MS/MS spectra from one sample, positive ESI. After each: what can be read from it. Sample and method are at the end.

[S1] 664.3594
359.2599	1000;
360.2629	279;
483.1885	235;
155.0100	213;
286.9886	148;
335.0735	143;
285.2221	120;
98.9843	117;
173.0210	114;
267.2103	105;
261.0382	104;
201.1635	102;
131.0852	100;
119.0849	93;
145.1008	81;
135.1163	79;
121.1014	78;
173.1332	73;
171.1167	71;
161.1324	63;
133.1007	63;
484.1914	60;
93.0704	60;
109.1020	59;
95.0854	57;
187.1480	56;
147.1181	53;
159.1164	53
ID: Fragments with one fitting formula: 173.1332 C13H17+, 171.1167 C13H15+, 161.1324 C12H17+, 159.1164 C12H15+, 145.1008 C11H13+, 135.1163 C10H15+, 133.1007 C10H13+, 131.0852 C10H11+, 121.1014 C9H13+, 119.0849 C9H11+, 109.1020 C8H13+, 95.0854 C7H11+, 93.0704 C7H9+. RT 1839 s.

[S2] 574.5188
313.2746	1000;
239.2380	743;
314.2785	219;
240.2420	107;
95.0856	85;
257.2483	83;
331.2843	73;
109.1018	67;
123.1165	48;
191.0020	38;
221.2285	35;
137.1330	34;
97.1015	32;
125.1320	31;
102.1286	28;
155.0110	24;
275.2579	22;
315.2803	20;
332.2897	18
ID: Fragments with one fitting formula: 109.1018 C8H13+, 95.0856 C7H11+. RT 1845 s.

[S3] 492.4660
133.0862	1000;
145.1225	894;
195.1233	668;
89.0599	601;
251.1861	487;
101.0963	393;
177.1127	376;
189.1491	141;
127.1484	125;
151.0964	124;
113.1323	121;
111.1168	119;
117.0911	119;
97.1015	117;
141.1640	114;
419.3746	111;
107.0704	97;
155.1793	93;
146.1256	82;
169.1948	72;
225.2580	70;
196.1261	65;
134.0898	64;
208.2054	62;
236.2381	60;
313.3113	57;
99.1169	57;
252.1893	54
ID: Fragments with one fitting formula: 169.1948 C12H25+, 155.1793 C11H23+, 145.1225 C8H17O2+, 141.1640 C10H21+, 133.0862 C6H13O3+, 127.1484 C9H19+, 117.0911 C6H13O2+, 113.1323 C8H17+, 111.1168 C8H15+, 107.0704 C4H11O3+, 101.0963 C6H13O+, 99.1169 C7H15+, 97.1015 C7H13+, 89.0599 C4H9O2+. Commonly read as 133.0862 (polyethylene glycol unit), 89.0599 (polyethylene glycol unit), though other structures fit. RT 1669 s.

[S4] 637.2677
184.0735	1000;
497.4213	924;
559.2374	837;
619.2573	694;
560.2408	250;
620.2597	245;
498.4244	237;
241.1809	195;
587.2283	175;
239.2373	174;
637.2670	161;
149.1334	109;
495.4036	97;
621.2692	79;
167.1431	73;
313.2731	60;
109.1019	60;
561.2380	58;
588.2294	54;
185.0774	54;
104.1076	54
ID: Fragments with one fitting formula: 149.1334 C11H17+, 109.1019 C8H13+, 104.1076 C5H14NO+. RT 1547 s.

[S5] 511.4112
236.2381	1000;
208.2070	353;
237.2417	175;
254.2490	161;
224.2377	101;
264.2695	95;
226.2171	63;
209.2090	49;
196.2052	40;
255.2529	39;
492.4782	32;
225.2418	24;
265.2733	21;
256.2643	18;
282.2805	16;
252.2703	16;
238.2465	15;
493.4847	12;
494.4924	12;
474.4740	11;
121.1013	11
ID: Tentative formulas, best first: C29H55N2O5+ 0.14. RT 1667 s.

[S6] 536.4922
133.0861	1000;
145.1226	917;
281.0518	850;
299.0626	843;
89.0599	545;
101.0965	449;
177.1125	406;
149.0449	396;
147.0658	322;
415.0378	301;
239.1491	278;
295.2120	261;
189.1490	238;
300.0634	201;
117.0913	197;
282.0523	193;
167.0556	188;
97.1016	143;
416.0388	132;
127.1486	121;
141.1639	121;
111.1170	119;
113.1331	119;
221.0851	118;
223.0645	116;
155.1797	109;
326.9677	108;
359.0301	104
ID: Fragments with one fitting formula: 155.1797 C11H23+, 145.1226 C8H17O2+, 141.1639 C10H21+, 133.0861 C6H13O3+, 127.1486 C9H19+, 117.0913 C6H13O2+, 113.1331 C8H17+, 111.1170 C8H15+, 101.0965 C6H13O+, 97.1016 C7H13+, 89.0599 C4H9O2+. Commonly read as 133.0861 (polyethylene glycol unit), 89.0599 (polyethylene glycol unit), though other structures fit. RT 1661 s.

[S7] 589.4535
319.1547	1000 [C18H23O5+];
320.1588	199;
337.1660	132 [C18H25O6+];
193.0133	60 [C9H5O5+];
236.2386	30;
338.1676	21;
351.1801	18
ID: Likely formula C36H60O6 ([M+H]+, ion C36H61O6+). Likely class: Benzene and substituted derivatives. (p = 0.94). RT 1862 s.
Candidates for C36H60O6 [M+H]+, with the chance of each: trinonyl benzene-1,2,4-tricarboxylate, CCCCCCCCCOC(=O)c1ccc(C(=O)OCCCCCCCCC)c(C(=O)OCCCCCCCCC)c1 (0.22); tris(7-methyloctyl) benzene-1,2,4-tricarboxylate, CC(C)CCCCCCOC(=O)c1ccc(C(=O)OCCCCCCC(C)C)c(C(=O)OCCCCCCC(C)C)c1 (0.17); trinonyl benzene-1,2,3-tricarboxylate, CCCCCCCCCOC(=O)c1cccc(C(=O)OCCCCCCCCC)c1C(=O)OCCCCCCCCC (0.03); not listed (0.58)

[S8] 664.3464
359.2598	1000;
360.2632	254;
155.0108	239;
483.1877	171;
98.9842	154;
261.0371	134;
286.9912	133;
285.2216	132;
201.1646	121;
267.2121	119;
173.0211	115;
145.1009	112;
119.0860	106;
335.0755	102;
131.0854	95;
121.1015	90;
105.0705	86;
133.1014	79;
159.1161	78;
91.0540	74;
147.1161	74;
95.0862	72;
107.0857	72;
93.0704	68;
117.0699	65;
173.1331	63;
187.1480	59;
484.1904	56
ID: Fragments with one fitting formula: 173.1331 C13H17+, 145.1009 C11H13+, 133.1014 C10H13+, 131.0854 C10H11+, 121.1015 C9H13+, 119.0860 C9H11+, 117.0699 C9H9+, 107.0857 C8H11+, 105.0705 C8H9+, 95.0862 C7H11+, 93.0704 C7H9+, 91.0540 C7H7+. RT 1804 s.

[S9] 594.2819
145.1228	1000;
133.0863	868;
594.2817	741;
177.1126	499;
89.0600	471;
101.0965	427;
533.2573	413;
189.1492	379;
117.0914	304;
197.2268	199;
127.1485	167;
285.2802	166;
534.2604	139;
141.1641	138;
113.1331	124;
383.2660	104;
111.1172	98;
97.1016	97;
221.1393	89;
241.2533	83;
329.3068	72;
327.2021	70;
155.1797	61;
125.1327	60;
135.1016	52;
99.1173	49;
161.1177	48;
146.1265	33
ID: Fragments with one fitting formula: 155.1797 C11H23+, 145.1228 C8H17O2+, 141.1641 C10H21+, 135.1016 C6H15O3+, 133.0863 C6H13O3+, 127.1485 C9H19+, 125.1327 C9H17+, 117.0914 C6H13O2+, 113.1331 C8H17+, 111.1172 C8H15+, 101.0965 C6H13O+, 97.1016 C7H13+, 89.0600 C4H9O2+. Commonly read as 133.0863 (polyethylene glycol unit), 89.0600 (polyethylene glycol unit), though other structures fit. Tentative formulas, best first: C26H44NO14+ 0.38. RT 1610 s.

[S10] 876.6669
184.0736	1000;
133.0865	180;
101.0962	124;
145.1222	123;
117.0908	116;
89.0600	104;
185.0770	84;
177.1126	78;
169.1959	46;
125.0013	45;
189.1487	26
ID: Fragments with one fitting formula: 133.0865 C6H13O3+, 101.0962 C6H13O+, 89.0600 C4H9O2+. Commonly read as 133.0865 (polyethylene glycol unit), though other structures fit. RT 1553 s.

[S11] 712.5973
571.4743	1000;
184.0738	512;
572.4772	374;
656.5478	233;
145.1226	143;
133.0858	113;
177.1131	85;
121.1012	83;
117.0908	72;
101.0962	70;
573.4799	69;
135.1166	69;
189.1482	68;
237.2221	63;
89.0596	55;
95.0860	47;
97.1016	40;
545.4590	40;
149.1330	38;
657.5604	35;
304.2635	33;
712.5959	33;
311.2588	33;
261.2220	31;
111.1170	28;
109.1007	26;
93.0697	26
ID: Fragments with one fitting formula: 145.1226 C8H17O2+, 135.1166 C10H15+, 121.1012 C9H13+, 101.0962 C6H13O+, 89.0596 C4H9O2+. RT 1650 s.

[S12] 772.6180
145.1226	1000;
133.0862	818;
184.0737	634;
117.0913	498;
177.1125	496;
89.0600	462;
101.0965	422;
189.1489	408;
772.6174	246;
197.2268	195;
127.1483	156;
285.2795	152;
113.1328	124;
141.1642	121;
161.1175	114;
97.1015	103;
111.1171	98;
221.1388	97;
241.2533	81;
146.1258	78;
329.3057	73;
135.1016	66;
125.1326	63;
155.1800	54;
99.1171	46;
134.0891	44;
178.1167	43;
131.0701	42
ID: Fragments with one fitting formula: 161.1175 C8H17O3+, 155.1800 C11H23+, 145.1226 C8H17O2+, 141.1642 C10H21+, 135.1016 C6H15O3+, 133.0862 C6H13O3+, 127.1483 C9H19+, 125.1326 C9H17+, 117.0913 C6H13O2+, 113.1328 C8H17+, 111.1171 C8H15+, 101.0965 C6H13O+, 97.1015 C7H13+, 89.0600 C4H9O2+. Commonly read as 133.0862 (polyethylene glycol unit), 89.0600 (polyethylene glycol unit), though other structures fit. RT 1598 s.

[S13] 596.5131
145.1227	1000 [C8H17O2+];
133.0863	886;
177.1128	533;
101.0966	520 [C6H13O+];
89.0601	487;
189.1485	387 [C10H21O3+];
117.0914	375 [C6H13O2+];
197.2271	201 [C14H29+];
127.1484	190 [C9H19+];
596.5151	162 [C32H70NO8+ (precursor)];
141.1640	158 [C10H21+];
113.1328	145 [C8H17+];
285.2796	137 [C18H37O2+];
594.2814	134;
111.1170	112 [C8H15+];
383.2660	105 [C18H39O8+];
146.1275	98;
97.1013	96 [C7H13+];
221.1392	81;
155.1791	79 [C11H23+];
241.2548	75;
134.0902	72;
135.1012	65 [C6H15O3+];
329.3049	64;
327.2041	57;
99.1176	56 [C7H15+];
125.1320	49 [C9H17+];
161.1184	47 [C8H17O3+]
ID: Likely formula C32H66O8 ([M+NH4]+, ion C32H70NO8+). Likely class: Organooxygen compounds. (p = 0.76). RT 1617 s.
Candidates for C32H66O8 [M+NH4]+, with the chance of each: CCCCCCCCCCCCCCCCCCOCCOCCOCCOCCOCCOCCOCCO (0.44); CCCCCCCCCCOCCOCCOCCOCCOCCOCCOCCOCCCCCCCC (0.08); not listed (0.48)

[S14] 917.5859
551.2660	1000 [C33H35N4O4+];
552.2721	631 [C30H38N3O7+];
553.2752	152;
639.2831	104 [C36H39N4O7+];
607.2531	83 [C35H35N4O6+];
830.5797	83 [C54H76N3O4+ (C2HNO3 lost)];
579.2579	72 [C34H35N4O5+];
831.5745	41;
640.2841	35;
479.2484	35;
547.2366	34
ID: Ion formula probably C56H77N4O7+. (p = 0.68). RT 1856 s.
Candidates for C56H76N4O7 [M+H]+, with the chance of each: C=Cc1c(C)c2cc3nc(c4c5nc(cc6[nH]c(cc1[nH]2)c(C)c6CC)C(C)=C5C(=O)OC4(OC)C(=O)OC)C(CCC(=O)OCC=C(C)CCCC(C)CCCC(C)CCCC(C)C)C3C (0.17); C=Cc1c2[nH]c(c1C)C=C1N=C(C(=C(O)C(=O)OC)C3=NC(=CC4=NC(=C2)C(C)=C4CC)C(C)=C3C(=O)OC)C(CCC(=O)OCC=C(C)CCCC(C)CCCC(C)CCCC(C)C)C1C (0.06); not listed (0.77)

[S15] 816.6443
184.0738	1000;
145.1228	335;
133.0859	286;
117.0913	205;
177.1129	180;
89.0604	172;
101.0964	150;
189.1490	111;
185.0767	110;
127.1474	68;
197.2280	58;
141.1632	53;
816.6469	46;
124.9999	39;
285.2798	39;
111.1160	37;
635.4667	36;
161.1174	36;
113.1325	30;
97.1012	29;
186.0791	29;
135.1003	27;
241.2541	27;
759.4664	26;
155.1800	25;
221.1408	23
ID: Fragments with one fitting formula: 145.1228 C8H17O2+, 141.1632 C10H21+, 117.0913 C6H13O2+, 101.0964 C6H13O+, 89.0604 C4H9O2+. Commonly read as 89.0604 (polyethylene glycol unit), though other structures fit. RT 1601 s.

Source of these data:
Source given for the study: freshwater phytoplankton environmental sample
Mass spectrometer: impact
Preparation in this study: Freeze-dried plankton biomass (~20 mg) ground and extracted 3x with 75% MeOH, evaporated, dissolved in DMSO (4 mg/mL). UHPLC C18 Kinetex column, water/acetonitrile with 0.1% formic acid, Bruker Impact HD ESI-QTOF MS/MS.
Sample: setting: eutrophic fishpond; method: C18 reversed-phase, ESI positive, Bruker Impact HD QTOF; extract: 75% methanol in water; material: plankton net biomass from pond surface water
Dataset: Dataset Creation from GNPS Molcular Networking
